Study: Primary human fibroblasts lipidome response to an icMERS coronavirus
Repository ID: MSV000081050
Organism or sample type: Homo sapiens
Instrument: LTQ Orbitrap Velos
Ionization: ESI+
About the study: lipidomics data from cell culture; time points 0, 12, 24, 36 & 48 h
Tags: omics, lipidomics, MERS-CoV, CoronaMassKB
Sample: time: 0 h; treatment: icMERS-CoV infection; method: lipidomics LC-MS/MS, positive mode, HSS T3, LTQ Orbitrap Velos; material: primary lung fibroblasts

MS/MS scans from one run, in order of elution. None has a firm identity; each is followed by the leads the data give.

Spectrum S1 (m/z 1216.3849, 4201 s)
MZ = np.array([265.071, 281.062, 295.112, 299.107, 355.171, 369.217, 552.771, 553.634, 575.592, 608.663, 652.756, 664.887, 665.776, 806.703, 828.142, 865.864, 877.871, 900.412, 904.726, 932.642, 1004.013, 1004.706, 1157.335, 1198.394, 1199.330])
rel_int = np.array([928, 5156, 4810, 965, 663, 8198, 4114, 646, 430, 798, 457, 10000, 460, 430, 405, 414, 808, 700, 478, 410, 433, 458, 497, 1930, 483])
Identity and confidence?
Reads as siloxane background ion. A better scan would help confirm this. (p = 0.93)

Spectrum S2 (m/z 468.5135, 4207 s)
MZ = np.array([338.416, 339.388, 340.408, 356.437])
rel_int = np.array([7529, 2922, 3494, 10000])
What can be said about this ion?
The ion is C31H66NO+. A better scan would help confirm this.

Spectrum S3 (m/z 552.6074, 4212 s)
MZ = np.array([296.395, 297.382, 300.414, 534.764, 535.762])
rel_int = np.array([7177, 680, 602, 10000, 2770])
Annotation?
Reads as inorganic or metal-containing ion. (p = 0.80)

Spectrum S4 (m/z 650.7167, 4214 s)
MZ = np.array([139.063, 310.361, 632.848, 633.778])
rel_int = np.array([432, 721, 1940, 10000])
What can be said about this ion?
Reads as inorganic or metal-containing ion. A better scan would help confirm this. (p = 0.75)

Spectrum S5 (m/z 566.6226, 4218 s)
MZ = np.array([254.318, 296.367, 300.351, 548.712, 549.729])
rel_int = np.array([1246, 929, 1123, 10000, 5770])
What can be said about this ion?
Reads as inorganic or metal-containing ion. (p = 0.65)

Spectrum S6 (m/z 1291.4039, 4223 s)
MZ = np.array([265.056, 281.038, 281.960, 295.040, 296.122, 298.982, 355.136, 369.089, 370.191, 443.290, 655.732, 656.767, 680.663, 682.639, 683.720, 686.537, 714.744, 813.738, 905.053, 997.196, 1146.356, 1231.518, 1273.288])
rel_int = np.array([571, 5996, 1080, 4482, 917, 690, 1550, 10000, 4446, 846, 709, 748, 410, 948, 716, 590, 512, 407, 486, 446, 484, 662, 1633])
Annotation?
Reads as siloxane background ion. A better scan would help confirm this. (p = 0.93)

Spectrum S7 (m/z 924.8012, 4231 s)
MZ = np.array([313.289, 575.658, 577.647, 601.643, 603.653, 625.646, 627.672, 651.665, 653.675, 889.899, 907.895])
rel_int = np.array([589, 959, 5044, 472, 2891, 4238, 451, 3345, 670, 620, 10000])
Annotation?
Tentative composition C59H106NO6+.

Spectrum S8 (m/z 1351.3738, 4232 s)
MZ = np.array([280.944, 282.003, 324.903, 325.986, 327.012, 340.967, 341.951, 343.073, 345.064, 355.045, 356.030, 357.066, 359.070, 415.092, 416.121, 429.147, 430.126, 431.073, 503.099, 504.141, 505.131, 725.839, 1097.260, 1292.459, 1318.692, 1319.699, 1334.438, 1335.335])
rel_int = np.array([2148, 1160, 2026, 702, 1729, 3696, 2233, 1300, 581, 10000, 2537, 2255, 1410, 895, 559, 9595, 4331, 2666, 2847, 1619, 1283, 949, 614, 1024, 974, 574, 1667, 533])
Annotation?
Reads as siloxane background ion. A better scan would help confirm this. (p = 0.93)
